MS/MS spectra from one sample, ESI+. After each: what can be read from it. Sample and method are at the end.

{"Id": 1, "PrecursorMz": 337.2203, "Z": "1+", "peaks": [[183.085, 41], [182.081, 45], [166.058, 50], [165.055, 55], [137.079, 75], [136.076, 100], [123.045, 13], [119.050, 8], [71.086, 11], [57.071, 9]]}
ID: [M+H]+ of C19H29NO4, probably C10:0 N-Acyl Tyrosine, CCCCCCCCCC(=O)NC(Cc1ccc(O)cc1)C(=O)O. Likely class: Carboxylic acids and derivatives. What was isolated is the M+1 isotope of that ion. tR 4.4 min.

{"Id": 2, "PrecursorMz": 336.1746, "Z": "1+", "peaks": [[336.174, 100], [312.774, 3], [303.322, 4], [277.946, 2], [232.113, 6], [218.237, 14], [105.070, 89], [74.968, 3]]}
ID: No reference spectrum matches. Tentative formulas, best first: C25H22N+ 0.50. If C25H22N+: peaks explained: 232.113 C17H14N+, 105.070 C8H9+. tR 4.1 min.

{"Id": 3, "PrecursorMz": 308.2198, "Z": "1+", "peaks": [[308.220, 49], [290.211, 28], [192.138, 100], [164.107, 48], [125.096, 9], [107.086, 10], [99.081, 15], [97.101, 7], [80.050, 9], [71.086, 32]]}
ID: Ion formula C16H31NNaO3+; adduct and structure open. This ion alone may not settle the call. tR 4.9 min.

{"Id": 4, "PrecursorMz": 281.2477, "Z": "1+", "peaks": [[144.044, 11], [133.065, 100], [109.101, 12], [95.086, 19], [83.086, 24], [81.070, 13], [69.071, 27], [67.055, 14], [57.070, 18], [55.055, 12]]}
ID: Ion formula C18H33O2+; adduct and structure open. tR 4.8 min.
Candidates for C18H32O2 [M+H]+, with the chance of each: 0.06 2-tridecyl-2,3-dihydropyran-6-one, CCCCCCCCCCCCCC1CC=CC(=O)O1; 0.05 2-tetradecyl-2H-furan-5-one, CCCCCCCCCCCCCCC1C=CC(=O)O1; 0.89 other
Peak assignments: 55.055 C4H7+; 57.070 C4H9+; 67.055 C5H7+; 69.071 C5H9+; 81.070 C6H9+; 83.086 C6H11+ (C12H22O2 lost); 95.086 C7H11+ (C11H22O2 lost); 109.101 C8H13+ (C10H20O2 lost)

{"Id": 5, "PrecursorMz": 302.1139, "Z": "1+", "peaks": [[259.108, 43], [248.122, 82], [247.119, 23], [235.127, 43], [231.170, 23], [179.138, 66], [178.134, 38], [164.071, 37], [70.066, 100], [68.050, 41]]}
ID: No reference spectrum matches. No formula scored well. Precursor loses HNCO to 259.108. Low-mass fragments fit 70.066 C4H8N+. tR 1.4 min.

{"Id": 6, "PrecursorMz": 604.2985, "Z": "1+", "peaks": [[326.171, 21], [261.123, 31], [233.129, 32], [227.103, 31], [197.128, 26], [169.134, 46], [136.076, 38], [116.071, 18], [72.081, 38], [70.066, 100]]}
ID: Likely beta-casochemotide-1, CC(C)C(NC(=O)C1CCCN1C(=O)C(N)Cc1ccc(O)cc1)C(=O)NC(CCC(=O)O)C(=O)N1CCCC1C(=O)O or a close isomer (C29H41N5O9, [M+H]+). Likely class: Polypeptides. tR 1.5 min.
Candidates for C29H41N5O9 [M+H]+, with the chance of each: 0.77 beta-casochemotide-1, CC(C)C(NC(=O)C1CCCN1C(=O)C(N)Cc1ccc(O)cc1)C(=O)NC(CCC(=O)O)C(=O)N1CCCC1C(=O)O; 0.23 other
Peak assignments: 70.066 C4H8N+; 72.081 C4H10N+; 116.071 C5H10NO2+; 136.076 C8H10NO+; 169.134 C9H17N2O+; 197.128 C10H17N2O2+; 227.103 C10H15N2O4+; 233.129 C13H17N2O2+; 261.123 C14H17N2O3+; 326.171 C15H24N3O5+

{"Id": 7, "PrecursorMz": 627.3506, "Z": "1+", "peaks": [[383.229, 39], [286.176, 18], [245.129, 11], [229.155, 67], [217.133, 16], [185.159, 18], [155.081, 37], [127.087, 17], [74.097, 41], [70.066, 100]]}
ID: Likely Isoleucine, L-prolyl-phenylalanyl-prolylglycyl-prolyl-, CCC(C)C(NC(=O)C1CCCN1C(=O)CNC(=O)C1CCCN1C(=O)C(Cc1ccccc1)NC(=O)C1CCCN1)C(=O)O or a close isomer (C32H46N6O7, [M+H]+). tR 2.2 min.
Candidates for C32H46N6O7 [M+H]+, with the chance of each: 0.73 Isoleucine, L-prolyl-phenylalanyl-prolylglycyl-prolyl-, CCC(C)C(NC(=O)C1CCCN1C(=O)CNC(=O)C1CCCN1C(=O)C(Cc1ccccc1)NC(=O)C1CCCN1)C(=O)O; 0.27 other
Peak assignments: 70.066 C4H8N+; 74.097 C4H12N+; 127.087 C6H11N2O+; 155.081 C7H11N2O2+; 217.133 C11H15N5+•; 229.155 C11H21N2O3+; 245.129 C14H17N2O2+; 286.176 C11H22N6O3+•; 383.229 C18H31N4O5+

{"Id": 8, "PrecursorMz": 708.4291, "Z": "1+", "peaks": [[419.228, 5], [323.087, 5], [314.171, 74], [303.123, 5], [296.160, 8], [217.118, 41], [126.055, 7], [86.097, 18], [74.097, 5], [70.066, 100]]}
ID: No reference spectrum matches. No formula scored well. Low-mass fragments fit 126.055 C6H8NO2+, 86.097 C5H12N+. tR 1.7 min.

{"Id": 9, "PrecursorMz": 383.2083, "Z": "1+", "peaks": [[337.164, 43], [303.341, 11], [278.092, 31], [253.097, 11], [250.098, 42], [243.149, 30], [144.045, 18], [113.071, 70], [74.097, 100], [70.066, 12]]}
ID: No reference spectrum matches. No formula scored well. Low-mass fragments fit 113.071 C5H9N2O+, 70.066 C4H8N+. tR 2.4 min.

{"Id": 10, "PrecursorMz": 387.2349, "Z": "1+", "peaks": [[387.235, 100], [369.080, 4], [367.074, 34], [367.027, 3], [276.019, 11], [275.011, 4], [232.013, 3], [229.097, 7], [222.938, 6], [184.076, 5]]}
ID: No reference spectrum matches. No formula scored well. tR 2.8 min.

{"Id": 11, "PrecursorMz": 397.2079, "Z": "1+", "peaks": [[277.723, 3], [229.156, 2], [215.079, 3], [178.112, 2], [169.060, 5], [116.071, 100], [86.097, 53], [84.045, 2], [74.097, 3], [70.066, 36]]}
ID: Likely formula C18H28N4O6 ([M+H]+, ion C18H29N4O6+). Likely class: Polypeptides. tR 1.7 min.
Candidates for C18H28N4O6 [M+H]+, with the chance of each: 0.14 CC(C)CC(NC(=O)CNC(=O)C1CCC(=O)N1)C(=O)N1CCCC1C(=O)O (in silico); 0.06 CCC(C)C(NC(=O)CNC(=O)C1CCC(=O)N1)C(=O)N1CCCC1C(=O)O (in silico); 0.80 other
Peak assignments: 70.066 C4H8N+; 86.097 C5H12N+; 116.071 C5H10NO2+; 169.060 C7H9N2O3+

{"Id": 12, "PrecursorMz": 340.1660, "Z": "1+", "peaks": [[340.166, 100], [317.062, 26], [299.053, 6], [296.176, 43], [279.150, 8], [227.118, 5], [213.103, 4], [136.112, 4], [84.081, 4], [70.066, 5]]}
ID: Ion formula C19H22N3O3+; adduct and structure open. Likely class: Carboxylic acids and derivatives. This scan alone may not settle the call. tR 2.1 min.
Peak assignments: 70.066 C4H8N+; 84.081 C5H10N+; 136.112 C9H14N+; 213.103 C13H13N2O+ (C6H9NO2 lost); 227.118 C14H15N2O+ (C5H7NO2 lost); 279.150 C18H19N2O+ (CH3NO2 lost); 296.176 C18H22N3O+ (CO2 lost); 340.166 precursor

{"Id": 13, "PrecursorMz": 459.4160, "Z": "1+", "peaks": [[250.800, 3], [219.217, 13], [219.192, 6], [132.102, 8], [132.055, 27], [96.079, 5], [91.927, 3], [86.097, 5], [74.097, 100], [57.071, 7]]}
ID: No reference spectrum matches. Tentative formulas, best first: C26H55N2O4+ 0.24. Low-mass fragments fit 132.102 C6H14NO2+, 74.097 C4H12N+. tR 5.1 min.

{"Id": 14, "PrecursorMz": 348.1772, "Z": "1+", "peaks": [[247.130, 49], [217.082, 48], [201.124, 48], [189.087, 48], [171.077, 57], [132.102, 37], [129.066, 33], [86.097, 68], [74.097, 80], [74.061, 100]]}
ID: Tentatively Thr-Asp-Ile, CCC(C)C(NC(=O)C(CC(=O)O)NC(=O)C(N)C(C)O)C(=O)O or a related isomer (C14H25N3O7, [M+H]+). Likely class: Polypeptides. tR 0.9 min.
Candidates for C14H25N3O7 [M+H]+, with the chance of each: 0.29 Thr-Asp-Ile, CCC(C)C(NC(=O)C(CC(=O)O)NC(=O)C(N)C(C)O)C(=O)O; 0.10 Thr-Asp-Leu, CC(C)CC(NC(=O)C(CC(=O)O)NC(=O)C(N)C(C)O)C(=O)O; 0.61 other
Peak assignments: 74.061 C3H8NO+; 74.097 C4H12N+; 86.097 C5H12N+; 129.066 C5H9N2O2+; 132.102 C6H14NO2+; 171.077 C7H11N2O3+ (C7H15NO4 lost); 189.087 C7H13N2O4+ (C7H13NO3 lost); 201.124 C9H17N2O3+ (C5H9NO4 lost); 217.082 C8H13N2O5+ (C6H13NO2 lost); 247.130 C10H19N2O5+ (C4H7NO2 lost)

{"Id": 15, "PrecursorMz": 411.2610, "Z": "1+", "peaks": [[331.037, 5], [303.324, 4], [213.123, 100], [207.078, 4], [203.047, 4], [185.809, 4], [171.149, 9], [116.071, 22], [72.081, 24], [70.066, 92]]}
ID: Likely CC(C)C(N)C(=O)NC(C(=O)N1CCCC1C(=O)N1CCCC1C(=O)O)C(C)C or a close isomer (C20H34N4O5, [M+H]+). Likely class: Polypeptides. tR 1.0 min.
Candidates for C20H34N4O5 [M+H]+, with the chance of each: 0.74 CC(C)C(N)C(=O)NC(C(=O)N1CCCC1C(=O)N1CCCC1C(=O)O)C(C)C; 0.26 other
Peak assignments: 70.066 C4H8N+; 72.081 C4H10N+; 116.071 C5H10NO2+; 171.149 C9H19N2O+; 213.123 C10H17N2O3+ (C10H18N2O2 lost)

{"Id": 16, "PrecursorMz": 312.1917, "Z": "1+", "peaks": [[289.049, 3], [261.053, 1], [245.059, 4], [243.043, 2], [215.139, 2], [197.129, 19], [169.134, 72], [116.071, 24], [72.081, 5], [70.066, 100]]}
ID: Tentatively Pro-Val-Pro, CC(C)C(NC(=O)C1CCCN1)C(=O)N1CCCC1C(=O)O or a related isomer (C15H25N3O4, [M+H]+). Likely class: Carboxylic acids and derivatives. tR 0.8 min.
Candidates for C15H25N3O4 [M+H]+, with the chance of each: 0.64 Pro-Val-Pro, CC(C)C(NC(=O)C1CCCN1)C(=O)N1CCCC1C(=O)O; 0.06 Val-pro-pro, CC(C)C(N)C(=O)N1CCCC1C(=O)N1CCCC1C(=O)O; 0.30 other
Peak assignments: 70.066 C4H8N+; 72.081 C4H10N+; 116.071 C5H10NO2+ (C10H16N2O2 lost); 169.134 C9H17N2O+ (C6H9NO3 lost); 197.129 C10H17N2O2+ (C5H9NO2 lost)

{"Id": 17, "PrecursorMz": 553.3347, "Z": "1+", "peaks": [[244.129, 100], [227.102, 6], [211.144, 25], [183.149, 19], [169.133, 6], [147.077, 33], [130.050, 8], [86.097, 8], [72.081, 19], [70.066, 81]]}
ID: Tentatively CC(C)CC(N)C(=O)N1CCCC1C(=O)NC(C(=O)N1CCCC1C(=O)NC(CCC(N)=O)C(=O)O)C(C)C or a related isomer (C26H44N6O7, [M+H]+). tR 1.4 min.
Candidates for C26H44N6O7 [M+H]+, with the chance of each: 0.55 CC(C)CC(N)C(=O)N1CCCC1C(=O)NC(C(=O)N1CCCC1C(=O)NC(CCC(N)=O)C(=O)O)C(C)C; 0.45 other
Peak assignments: 70.066 C4H8N+; 72.081 C4H10N+; 86.097 C5H12N+; 130.050 C5H8NO3+; 147.077 C5H11N2O3+; 169.133 C9H17N2O+; 183.149 C10H19N2O+; 211.144 C11H19N2O2+; 244.129 C10H18N3O4+

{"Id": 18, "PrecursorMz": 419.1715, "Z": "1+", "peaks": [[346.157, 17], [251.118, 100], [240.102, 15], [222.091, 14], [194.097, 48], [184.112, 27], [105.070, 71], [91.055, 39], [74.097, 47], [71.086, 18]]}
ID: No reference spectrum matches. Tentative formulas, best first: C23H23N4O4+ 0.79. Top candidate: [M+H]+ of C23H22N4O4. If C23H23N4O4+: assigned ions: 251.118 C16H15N2O+, 240.102 C15H14NO2+, 194.097 C14H12N+, 184.112 C13H14N+, 105.070 C8H9+, 91.055 C7H7+, 74.097 C4H12N+, 71.086 C5H11+. tR 2.6 min.

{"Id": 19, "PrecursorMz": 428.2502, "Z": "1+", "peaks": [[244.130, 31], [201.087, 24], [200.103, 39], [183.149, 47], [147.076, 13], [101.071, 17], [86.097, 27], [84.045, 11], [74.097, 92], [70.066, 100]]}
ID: Tentatively CCC(C)C(NC(=O)C1CCCN1)C(=O)NC(CCC(N)=O)C(=O)NC(C)C(=O)O or a related isomer (C19H33N5O6, [M+H]+). Likely class: Polypeptides. tR 0.9 min.
Candidates for C19H33N5O6 [M+H]+, with the chance of each: 0.23 CCC(C)C(NC(=O)C1CCCN1)C(=O)NC(CCC(N)=O)C(=O)NC(C)C(=O)O; 0.13 CC(C)CC(NC(=O)C1CCCN1)C(=O)NC(CCC(N)=O)C(=O)NC(C)C(=O)O; 0.64 other
Peak assignments: 70.066 C4H8N+; 74.097 C4H12N+; 84.045 C4H6NO+; 86.097 C5H12N+; 101.071 C4H9N2O+; 147.076 C5H11N2O3+; 183.149 C10H19N2O+; 200.103 C8H14N3O3+; 201.087 C8H13N2O4+; 244.130 C10H18N3O4+ (C9H16N2O2 lost)

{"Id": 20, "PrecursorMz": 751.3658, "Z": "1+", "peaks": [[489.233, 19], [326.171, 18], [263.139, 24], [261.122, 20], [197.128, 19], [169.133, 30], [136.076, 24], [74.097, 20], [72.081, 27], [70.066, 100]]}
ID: Tentatively CC(C)C(NC(=O)C1CCCN1C(=O)C(N)Cc1ccc(O)cc1)C(=O)NC(CCC(=O)O)C(=O)N1CCCC1C(=O)NC(Cc1ccccc1)C(=O)O or a related isomer (C38H50N6O10, [M+H]+). Likely class: Carboxylic acids and derivatives. tR 2.2 min.
Candidates for C38H50N6O10 [M+H]+, with the chance of each: 0.62 CC(C)C(NC(=O)C1CCCN1C(=O)C(N)Cc1ccc(O)cc1)C(=O)NC(CCC(=O)O)C(=O)N1CCCC1C(=O)NC(Cc1ccccc1)C(=O)O; 0.38 other
Peak assignments: 70.066 C4H8N+; 72.081 C4H10N+; 74.097 C4H12N+; 136.076 C8H10NO+; 169.133 C9H17N2O+; 197.128 C10H17N2O2+; 261.122 C12H15N5O2+•; 263.139 C14H19N2O3+; 326.171 C15H24N3O5+; 489.233 C21H35N3O10+•

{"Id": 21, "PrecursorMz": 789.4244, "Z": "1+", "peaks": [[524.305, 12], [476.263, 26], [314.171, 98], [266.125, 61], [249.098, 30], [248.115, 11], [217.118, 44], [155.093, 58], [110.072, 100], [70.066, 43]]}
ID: Ion formula probably C36H57N10O10+. tR 1.1 min.
Candidates for C36H56N10O10 [M+H]+, with the chance of each: 0.08 CC(C)CC(NC(=O)C1CCCN1C(=O)C(CCC(N)=O)NC(=O)C(N)Cc1cnc[nH]1)C(=O)N1CCCC1C(=O)N1CCCC1C(=O)NC(C(=O)O)C(C)O (in silico); 0.03 CCC(C)C(NC(=O)C1CCCN1C(=O)C(CCC(N)=O)NC(=O)C(N)Cc1cnc[nH]1)C(=O)N1CCCC1C(=O)N1CCCC1C(=O)NC(C(=O)O)C(C)O (in silico); 0.89 other
Peak assignments: 70.066 C4H8N+; 110.072 C5H8N3+; 155.093 C6H11N4O+; 217.118 C9H17N2O4+; 248.115 C11H14N5O2+; 314.171 C14H24N3O5+; 476.263 C22H34N7O5+; 524.305 C20H42N7O9+

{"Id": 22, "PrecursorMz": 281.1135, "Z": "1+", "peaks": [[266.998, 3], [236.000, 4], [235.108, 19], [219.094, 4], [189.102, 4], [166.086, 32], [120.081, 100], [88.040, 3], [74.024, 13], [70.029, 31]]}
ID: [M+H]+ of C13H16N2O5; best candidate, uncertain: beta-aspartyl-phenylalanine, NC(CC(=O)NC(Cc1ccccc1)C(=O)O)C(=O)O. tR 1.0 min.
Candidates for C13H16N2O5 [M+H]+, with the chance of each: 0.61 beta-aspartyl-phenylalanine, NC(CC(=O)NC(Cc1ccccc1)C(=O)O)C(=O)O; 0.05 Asp-Phe, NC(CC(=O)O)C(=O)NC(Cc1ccccc1)C(=O)O; 0.34 other
Peak assignments: 70.029 C3H4NO+; 74.024 C2H4NO2+; 120.081 C8H10N+ (C5H7NO5 lost); 166.086 C9H12NO2+ (C4H5NO3 lost); 189.102 C11H13N2O+ (C2H4O4 lost); 235.108 C12H15N2O3+ (CH2O2 lost)

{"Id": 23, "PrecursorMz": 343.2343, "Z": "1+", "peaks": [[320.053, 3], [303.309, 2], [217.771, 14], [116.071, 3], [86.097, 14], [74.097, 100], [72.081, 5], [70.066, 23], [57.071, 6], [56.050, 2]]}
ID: Ion formula probably C16H31N4O4+. The call may need more than this one scan. tR 1.4 min.
Peak assignments: 57.071 C4H9+; 70.066 C4H8N+; 72.081 C4H10N+; 74.097 C4H12N+; 86.097 C5H12N+

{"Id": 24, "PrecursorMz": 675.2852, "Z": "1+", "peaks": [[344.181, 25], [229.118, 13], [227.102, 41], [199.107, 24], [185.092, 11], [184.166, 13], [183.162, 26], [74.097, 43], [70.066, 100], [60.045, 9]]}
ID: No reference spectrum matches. No formula scored well. Low-mass fragments fit 74.097 C4H12N+. tR 1.1 min.

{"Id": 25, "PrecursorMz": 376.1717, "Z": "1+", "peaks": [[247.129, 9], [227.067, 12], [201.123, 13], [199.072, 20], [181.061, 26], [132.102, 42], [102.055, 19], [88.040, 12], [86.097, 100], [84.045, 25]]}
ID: Tentatively Glu-Asp-Ile, CCC(C)C(NC(=O)C(CC(=O)O)NC(=O)C(N)CCC(=O)O)C(=O)O or a related isomer (C15H25N3O8, [M+H]+). Likely class: Polypeptides. tR 0.9 min.
Candidates for C15H25N3O8 [M+H]+, with the chance of each: 0.28 Glu-Asp-Ile, CCC(C)C(NC(=O)C(CC(=O)O)NC(=O)C(N)CCC(=O)O)C(=O)O; 0.05 Glu-Asp-Leu, CC(C)CC(NC(=O)C(CC(=O)O)NC(=O)C(N)CCC(=O)O)C(=O)O; 0.67 other
Peak assignments: 84.045 C4H6NO+; 86.097 C5H12N+; 88.040 C3H6NO2+; 102.055 C4H8NO2+; 132.102 C6H14NO2+; 181.061 C8H9N2O3+ (C7H17NO5 lost); 199.072 C8H11N2O4+ (C7H15NO4 lost); 201.123 C9H17N2O3+ (C6H9NO5 lost); 227.067 C9H11N2O5+ (C6H15NO3 lost); 247.129 C10H19N2O5+ (C5H7NO3 lost)

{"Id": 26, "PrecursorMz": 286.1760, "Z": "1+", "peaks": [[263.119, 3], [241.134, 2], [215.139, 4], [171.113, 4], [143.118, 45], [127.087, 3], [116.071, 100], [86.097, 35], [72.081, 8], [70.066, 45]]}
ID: Tentatively Ala-Val-Pro, CC(N)C(=O)NC(C(=O)N1CCCC1C(=O)O)C(C)C or a related isomer (C13H23N3O4, [M+H]+). tR 1.2 min.
Candidates for C13H23N3O4 [M+H]+, with the chance of each: 0.51 Ala-Val-Pro, CC(N)C(=O)NC(C(=O)N1CCCC1C(=O)O)C(C)C; 0.04 Val-Ala-Pro, CC(NC(=O)C(N)C(C)C)C(=O)N1CCCC1C(=O)O; 0.04 CC(C)CC(N)C(=O)NCC(=O)N1CCCC1C(=O)O; 0.41 other
Peak assignments: 70.066 C4H8N+; 72.081 C4H10N+; 86.097 C5H12N+; 116.071 C5H10NO2+ (C8H14N2O2 lost); 143.118 C7H15N2O+ (C6H9NO3 lost); 171.113 C8H15N2O2+ (C5H9NO2 lost); 215.139 C10H19N2O3+ (C3H5NO lost)

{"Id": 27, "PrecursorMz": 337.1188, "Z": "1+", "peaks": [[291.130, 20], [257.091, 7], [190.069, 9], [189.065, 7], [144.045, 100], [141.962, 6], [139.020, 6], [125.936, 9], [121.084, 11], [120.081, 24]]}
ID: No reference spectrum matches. No formula scored well. Low-mass fragments fit 120.081 C8H10N+. tR 3.8 min.

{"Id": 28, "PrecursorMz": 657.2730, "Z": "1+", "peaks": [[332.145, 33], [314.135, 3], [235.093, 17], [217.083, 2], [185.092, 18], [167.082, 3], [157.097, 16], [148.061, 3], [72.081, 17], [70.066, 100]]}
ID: Ion formula probably C27H41N6O13+. tR 1.2 min.
Peak assignments: 70.066 C4H8N+; 72.081 C4H10N+; 157.097 C7H13N2O2+; 185.092 C8H13N2O3+; 235.093 C8H15N2O6+; 332.145 C13H22N3O7+

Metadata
Sample origin: Bacillus subtilis
Treatment: untreated control
Project: ChemProp2-Xenobiotic Metabolism
MassIVE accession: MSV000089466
